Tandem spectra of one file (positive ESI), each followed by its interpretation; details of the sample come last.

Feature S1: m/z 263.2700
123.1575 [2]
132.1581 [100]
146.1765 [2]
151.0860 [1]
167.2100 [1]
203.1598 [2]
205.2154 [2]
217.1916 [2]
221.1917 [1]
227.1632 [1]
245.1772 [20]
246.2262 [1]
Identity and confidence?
Tentative composition C14H35N2O2+. A better scan would help confirm this. Much of the strong signal is not assigned to this ion. Eluted at 14.5 min.

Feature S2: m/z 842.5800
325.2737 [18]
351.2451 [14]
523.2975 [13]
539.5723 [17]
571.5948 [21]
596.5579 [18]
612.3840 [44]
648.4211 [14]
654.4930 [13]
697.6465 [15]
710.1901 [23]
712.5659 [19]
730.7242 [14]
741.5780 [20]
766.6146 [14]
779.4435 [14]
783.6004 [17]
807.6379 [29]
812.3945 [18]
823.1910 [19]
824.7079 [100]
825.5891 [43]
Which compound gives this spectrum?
Tentative composition C50H76N5O6+. This ion alone may not settle the call. Eluted at 14.6 min.

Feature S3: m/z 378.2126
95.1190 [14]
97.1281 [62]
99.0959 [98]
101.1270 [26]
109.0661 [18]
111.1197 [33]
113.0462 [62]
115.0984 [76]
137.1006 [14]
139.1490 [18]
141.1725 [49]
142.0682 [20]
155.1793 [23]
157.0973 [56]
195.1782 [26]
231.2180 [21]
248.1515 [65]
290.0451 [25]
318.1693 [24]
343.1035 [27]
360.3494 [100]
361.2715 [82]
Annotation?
Small ions: 157.0973 C7H13N2O2+, 155.1793 C11H23+. No confident formula. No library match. Eluted at 14.6 min.

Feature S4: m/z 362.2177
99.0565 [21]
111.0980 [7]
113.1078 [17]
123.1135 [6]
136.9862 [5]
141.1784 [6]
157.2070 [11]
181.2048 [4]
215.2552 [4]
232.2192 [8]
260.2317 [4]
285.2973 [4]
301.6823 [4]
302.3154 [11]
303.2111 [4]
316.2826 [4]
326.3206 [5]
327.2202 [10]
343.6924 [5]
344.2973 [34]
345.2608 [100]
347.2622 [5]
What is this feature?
Composition C17H32NO7+; not identified further. A better scan would help confirm this. Eluted at 14.6 min.

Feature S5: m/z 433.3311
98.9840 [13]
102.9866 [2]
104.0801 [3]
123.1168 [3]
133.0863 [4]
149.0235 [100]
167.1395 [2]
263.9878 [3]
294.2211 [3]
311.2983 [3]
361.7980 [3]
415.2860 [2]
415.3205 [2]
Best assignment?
Ion C27H45O4+, likely [M+H]+ of C27H44O4; structure open. Class: Benzene and substituted derivatives. A better scan would help confirm this. Eluted at 14.7 min.
Peak formulas, by exact mass: 149.0235 C8H5O3+

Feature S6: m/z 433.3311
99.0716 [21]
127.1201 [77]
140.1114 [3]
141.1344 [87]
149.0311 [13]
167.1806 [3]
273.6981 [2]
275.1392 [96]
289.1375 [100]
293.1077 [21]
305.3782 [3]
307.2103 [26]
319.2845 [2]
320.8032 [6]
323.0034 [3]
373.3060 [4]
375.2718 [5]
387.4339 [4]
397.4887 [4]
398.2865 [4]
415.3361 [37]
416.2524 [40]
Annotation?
Tentative composition C27H45O4+. A better scan would help confirm this. Much of the strong signal is not assigned to this ion. Eluted at 14.7 min.

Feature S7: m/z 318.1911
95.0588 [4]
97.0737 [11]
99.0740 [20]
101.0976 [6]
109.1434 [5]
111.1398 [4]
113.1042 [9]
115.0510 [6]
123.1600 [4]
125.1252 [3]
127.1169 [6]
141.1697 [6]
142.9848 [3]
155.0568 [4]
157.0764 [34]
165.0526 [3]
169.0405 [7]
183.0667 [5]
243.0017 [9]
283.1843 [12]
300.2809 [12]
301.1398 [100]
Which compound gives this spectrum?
Composition C15H28NO6+; not identified further. A better scan would help confirm this. Much of the strong signal is not assigned to this ion. Eluted at 14.7 min.

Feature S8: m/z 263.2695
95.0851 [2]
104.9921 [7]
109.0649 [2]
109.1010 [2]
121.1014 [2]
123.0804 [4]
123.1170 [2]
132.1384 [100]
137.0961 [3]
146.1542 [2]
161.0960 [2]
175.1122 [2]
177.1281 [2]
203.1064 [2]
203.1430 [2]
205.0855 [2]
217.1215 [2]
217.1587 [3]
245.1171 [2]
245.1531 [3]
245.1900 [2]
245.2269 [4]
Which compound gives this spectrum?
Tentative composition C14H35N2O2+. Eluted at 14.8 min.
Peak formulas, by exact mass: 132.1384 C7H18NO+

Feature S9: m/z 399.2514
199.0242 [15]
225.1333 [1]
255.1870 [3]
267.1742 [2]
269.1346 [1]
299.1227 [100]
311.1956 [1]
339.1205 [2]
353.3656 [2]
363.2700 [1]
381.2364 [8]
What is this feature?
Composition C18H40O7P+; not identified further. A better scan would help confirm this. Eluted at 14.8 min.

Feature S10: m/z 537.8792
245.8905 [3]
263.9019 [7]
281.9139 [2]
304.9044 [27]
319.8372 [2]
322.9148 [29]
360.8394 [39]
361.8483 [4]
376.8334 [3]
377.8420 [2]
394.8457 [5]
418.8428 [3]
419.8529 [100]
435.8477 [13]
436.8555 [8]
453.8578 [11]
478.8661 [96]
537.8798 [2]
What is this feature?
Reads as inorganic or metal-containing ion. Eluted at 14.8 min.

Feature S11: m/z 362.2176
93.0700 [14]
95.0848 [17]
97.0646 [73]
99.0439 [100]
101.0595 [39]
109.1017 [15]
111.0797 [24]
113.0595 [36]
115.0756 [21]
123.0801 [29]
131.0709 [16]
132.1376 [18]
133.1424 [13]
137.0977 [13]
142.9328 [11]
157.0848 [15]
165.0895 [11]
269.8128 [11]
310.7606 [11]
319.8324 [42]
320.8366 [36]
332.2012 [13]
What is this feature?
Ion C17H32NO7+, likely [M+NH4]+ of C17H28O7; structure open. Eluted at 14.9 min.
Peak formulas, by exact mass: 131.0709 C6H11O3+ | 123.0801 C8H11O+ | 115.0756 C6H11O2+ | 113.0595 C6H9O2+ | 111.0797 C7H11O+ | 109.1017 C8H13+ | 101.0595 C5H9O2+ | 99.0439 C5H7O2+ | 97.0646 C6H9O+ | 95.0848 C7H11+ | 93.0700 C7H9+

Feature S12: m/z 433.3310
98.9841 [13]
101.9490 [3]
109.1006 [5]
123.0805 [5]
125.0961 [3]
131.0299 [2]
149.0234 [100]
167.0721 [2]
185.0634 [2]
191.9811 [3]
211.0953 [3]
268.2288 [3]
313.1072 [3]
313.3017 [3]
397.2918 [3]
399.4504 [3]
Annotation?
Ion C27H45O4+, likely [M+H]+ of C27H44O4; structure open. Class: Benzene and substituted derivatives. A better scan would help confirm this. Eluted at 14.9 min.
Peak formulas, by exact mass: 149.0234 C8H5O3+ | 123.0805 C8H11O+ | 109.1006 C8H13+

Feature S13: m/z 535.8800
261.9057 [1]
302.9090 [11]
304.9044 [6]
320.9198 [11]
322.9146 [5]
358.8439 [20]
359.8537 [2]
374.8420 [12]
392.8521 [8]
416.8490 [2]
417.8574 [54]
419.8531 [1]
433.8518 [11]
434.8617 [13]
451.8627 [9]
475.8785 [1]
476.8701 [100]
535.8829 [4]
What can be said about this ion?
Reads as inorganic or metal-containing ion. Eluted at 14.9 min.

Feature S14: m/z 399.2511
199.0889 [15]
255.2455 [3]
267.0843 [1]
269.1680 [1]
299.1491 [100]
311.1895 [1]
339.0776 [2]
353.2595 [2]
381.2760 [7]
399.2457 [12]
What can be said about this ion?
Composition C18H40O7P+; not identified further. A better scan would help confirm this. Much of the strong signal is not assigned to this ion. Eluted at 15.0 min.

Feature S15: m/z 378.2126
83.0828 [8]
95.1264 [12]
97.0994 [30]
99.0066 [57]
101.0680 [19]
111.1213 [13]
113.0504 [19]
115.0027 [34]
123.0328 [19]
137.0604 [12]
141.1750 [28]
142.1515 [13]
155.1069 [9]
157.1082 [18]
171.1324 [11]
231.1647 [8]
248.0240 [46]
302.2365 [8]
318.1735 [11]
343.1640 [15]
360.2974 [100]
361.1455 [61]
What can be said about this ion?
Small ions: 157.1082 C6H13N4O+, 155.1069 C9H15O2+, 137.0604 C8H9O2+, 115.0027 C4H3O4+. No confident formula. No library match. Eluted at 15.0 min.

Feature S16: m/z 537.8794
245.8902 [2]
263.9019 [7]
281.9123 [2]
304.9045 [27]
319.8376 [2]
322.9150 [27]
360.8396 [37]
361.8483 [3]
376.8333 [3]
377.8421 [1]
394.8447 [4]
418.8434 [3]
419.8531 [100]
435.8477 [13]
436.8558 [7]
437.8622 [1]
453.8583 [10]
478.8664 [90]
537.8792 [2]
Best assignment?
Reads as inorganic or metal-containing ion. Eluted at 15.0 min.

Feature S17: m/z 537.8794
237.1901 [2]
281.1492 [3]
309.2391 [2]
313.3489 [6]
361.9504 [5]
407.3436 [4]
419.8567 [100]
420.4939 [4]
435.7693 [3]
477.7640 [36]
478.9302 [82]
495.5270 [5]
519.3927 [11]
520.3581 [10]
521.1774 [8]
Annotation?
Reads as inorganic or metal-containing ion. Eluted at 15.1 min.

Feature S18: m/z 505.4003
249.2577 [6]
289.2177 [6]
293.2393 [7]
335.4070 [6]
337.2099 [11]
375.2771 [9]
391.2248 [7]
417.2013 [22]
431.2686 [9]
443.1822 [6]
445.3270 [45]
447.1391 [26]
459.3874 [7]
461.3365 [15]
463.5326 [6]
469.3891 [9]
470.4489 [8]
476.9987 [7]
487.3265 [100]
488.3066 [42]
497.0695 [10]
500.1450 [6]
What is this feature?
Tentative composition C30H53N2O4+. A better scan would help confirm this. Eluted at 15.4 min.

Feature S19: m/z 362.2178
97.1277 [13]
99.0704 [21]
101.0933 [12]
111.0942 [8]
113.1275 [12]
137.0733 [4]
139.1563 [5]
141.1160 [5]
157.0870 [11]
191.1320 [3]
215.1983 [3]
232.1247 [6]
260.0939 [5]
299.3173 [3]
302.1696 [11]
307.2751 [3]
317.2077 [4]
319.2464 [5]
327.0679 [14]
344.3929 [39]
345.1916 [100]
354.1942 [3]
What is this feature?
Composition C17H32NO7+; not identified further. A better scan would help confirm this. Eluted at 15.4 min.

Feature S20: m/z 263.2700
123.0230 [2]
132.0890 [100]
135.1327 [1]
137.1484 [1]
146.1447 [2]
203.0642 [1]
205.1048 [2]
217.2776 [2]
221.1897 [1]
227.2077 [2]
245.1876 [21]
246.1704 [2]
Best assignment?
Tentative composition C14H35N2O2+. A better scan would help confirm this. Eluted at 15.5 min.

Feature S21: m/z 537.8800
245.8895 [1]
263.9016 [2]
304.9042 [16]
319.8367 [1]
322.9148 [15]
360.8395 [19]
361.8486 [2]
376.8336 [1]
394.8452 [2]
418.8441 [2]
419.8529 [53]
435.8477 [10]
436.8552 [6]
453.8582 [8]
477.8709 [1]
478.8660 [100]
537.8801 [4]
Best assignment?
Reads as inorganic or metal-containing ion. Eluted at 15.5 min.

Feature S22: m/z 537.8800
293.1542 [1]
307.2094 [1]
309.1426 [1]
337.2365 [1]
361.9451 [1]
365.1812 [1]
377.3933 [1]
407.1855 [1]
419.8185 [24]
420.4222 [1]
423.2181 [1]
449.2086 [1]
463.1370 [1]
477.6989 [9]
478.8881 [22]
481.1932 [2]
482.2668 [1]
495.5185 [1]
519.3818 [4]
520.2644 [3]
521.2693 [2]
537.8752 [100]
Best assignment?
Reads as inorganic or metal-containing ion. Eluted at 15.5 min.

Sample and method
MS platform: LTQ Velos ETD
Run type: pooled QC
Method: LC-MS/MS lipidomics positive mode
Study: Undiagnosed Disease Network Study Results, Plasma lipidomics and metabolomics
